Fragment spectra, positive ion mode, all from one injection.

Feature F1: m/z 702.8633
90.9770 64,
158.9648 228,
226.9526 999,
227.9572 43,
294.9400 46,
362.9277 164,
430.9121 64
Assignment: Probably not a sample metabolite as such: salt cluster ion, C7H14O21P2Na9+. A better scan would help confirm this. Estimated probability 0.70. Eluted at 12.2 min.

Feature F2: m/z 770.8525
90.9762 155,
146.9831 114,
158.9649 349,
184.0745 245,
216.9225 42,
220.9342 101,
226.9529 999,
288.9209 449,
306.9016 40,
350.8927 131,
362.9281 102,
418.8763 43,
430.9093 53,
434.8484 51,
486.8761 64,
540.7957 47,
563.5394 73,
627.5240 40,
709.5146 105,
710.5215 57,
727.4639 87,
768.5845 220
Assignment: Probably not a sample metabolite as such: salt cluster ion, C11H7O18F6Na10+. A better scan would help confirm this. Estimated probability 0.88. Eluted at 12.2 min.

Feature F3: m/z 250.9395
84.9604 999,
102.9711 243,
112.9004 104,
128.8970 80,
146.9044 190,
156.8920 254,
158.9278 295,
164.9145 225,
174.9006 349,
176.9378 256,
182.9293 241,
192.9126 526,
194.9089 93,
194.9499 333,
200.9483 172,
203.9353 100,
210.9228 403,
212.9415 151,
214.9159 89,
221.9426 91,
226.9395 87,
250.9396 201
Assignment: Likely inorganic or metal-containing ion. Estimated probability 0.80. Eluted at 12.3 min.

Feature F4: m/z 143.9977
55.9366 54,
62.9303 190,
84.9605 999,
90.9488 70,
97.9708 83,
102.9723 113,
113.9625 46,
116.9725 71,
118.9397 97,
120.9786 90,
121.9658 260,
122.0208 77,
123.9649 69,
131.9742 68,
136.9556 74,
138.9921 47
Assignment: Likely inorganic or metal-containing ion. Estimated probability 0.80. Eluted at 12.3 min.

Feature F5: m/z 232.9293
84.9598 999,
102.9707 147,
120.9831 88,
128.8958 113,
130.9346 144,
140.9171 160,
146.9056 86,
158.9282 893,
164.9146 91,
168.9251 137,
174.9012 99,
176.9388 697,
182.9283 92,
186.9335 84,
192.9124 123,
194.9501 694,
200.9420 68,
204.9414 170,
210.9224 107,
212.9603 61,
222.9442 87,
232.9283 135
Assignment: Likely inorganic or metal-containing ion. Estimated probability 0.80. Eluted at 12.3 min.

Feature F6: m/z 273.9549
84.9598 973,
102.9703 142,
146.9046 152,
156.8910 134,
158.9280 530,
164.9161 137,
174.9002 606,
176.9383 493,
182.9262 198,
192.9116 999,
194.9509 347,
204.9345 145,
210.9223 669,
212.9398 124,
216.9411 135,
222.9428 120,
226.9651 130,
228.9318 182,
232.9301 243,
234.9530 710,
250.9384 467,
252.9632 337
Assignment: Likely inorganic or metal-containing ion. Estimated probability 0.80. Eluted at 12.3 min.

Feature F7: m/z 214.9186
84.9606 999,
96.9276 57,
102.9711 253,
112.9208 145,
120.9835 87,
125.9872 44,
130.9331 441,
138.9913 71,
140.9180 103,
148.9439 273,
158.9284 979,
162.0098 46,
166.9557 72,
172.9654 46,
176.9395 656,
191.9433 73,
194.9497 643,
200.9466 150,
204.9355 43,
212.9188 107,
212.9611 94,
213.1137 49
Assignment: Likely inorganic or metal-containing ion. Estimated probability 0.80. Eluted at 12.3 min.

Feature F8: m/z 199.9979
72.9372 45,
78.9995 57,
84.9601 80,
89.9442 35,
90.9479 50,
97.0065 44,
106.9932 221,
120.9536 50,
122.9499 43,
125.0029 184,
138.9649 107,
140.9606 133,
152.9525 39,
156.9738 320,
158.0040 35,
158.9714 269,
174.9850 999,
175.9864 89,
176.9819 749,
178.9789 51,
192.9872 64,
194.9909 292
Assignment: Likely inorganic or metal-containing ion. Estimated probability 0.80. Eluted at 12.4 min.

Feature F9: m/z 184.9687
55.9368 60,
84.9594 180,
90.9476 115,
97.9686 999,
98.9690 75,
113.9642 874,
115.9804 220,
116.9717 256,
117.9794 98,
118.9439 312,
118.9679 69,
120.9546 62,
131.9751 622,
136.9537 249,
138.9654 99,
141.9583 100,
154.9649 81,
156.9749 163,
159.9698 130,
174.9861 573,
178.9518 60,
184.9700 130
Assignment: Likely inorganic or metal-containing ion. Estimated probability 0.80. Eluted at 12.4 min.

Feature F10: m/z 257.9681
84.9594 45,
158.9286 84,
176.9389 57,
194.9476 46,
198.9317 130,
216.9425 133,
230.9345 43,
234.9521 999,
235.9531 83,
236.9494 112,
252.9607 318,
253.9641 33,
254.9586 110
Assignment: Likely inorganic or metal-containing ion. Estimated probability 0.80. Eluted at 12.5 min.

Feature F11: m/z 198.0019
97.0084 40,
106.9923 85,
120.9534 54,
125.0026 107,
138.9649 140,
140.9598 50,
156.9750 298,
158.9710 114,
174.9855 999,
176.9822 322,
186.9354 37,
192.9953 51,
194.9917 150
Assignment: Likely inorganic or metal-containing ion. Estimated probability 0.80. Eluted at 12.5 min.

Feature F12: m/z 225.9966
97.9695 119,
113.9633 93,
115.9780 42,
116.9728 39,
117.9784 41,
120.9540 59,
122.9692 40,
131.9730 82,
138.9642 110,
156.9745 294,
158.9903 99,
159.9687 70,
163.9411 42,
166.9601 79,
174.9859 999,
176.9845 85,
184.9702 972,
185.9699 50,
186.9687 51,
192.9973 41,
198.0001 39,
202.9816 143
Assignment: Likely inorganic or metal-containing ion. Estimated probability 0.80. Eluted at 12.5 min.

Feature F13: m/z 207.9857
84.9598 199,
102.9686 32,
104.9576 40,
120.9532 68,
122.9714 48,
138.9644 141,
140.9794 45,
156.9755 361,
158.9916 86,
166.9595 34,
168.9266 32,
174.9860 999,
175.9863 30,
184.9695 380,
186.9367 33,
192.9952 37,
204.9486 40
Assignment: Likely inorganic or metal-containing ion. Estimated probability 0.80. Eluted at 12.5 min.

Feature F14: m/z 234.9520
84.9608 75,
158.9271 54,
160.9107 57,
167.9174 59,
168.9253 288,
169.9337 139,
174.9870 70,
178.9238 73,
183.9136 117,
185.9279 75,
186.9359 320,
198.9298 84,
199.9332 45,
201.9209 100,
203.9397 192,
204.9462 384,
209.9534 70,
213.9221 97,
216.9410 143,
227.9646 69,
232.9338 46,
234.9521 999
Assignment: Likely inorganic or metal-containing ion. Estimated probability 0.80. Eluted at 12.5 min.

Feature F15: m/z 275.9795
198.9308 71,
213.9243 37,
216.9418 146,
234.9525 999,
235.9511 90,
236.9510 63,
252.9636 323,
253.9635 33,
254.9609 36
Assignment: Likely inorganic or metal-containing ion. Estimated probability 0.80. Eluted at 12.5 min.

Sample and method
Organism or sample type: Mus musculus
Acquired on: impact
Preparation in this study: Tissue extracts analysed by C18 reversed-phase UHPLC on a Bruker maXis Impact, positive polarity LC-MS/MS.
Material: vagina
Method: C18 RP-UHPLC positive maXis Impact
Treatment: GBS colonization
Repository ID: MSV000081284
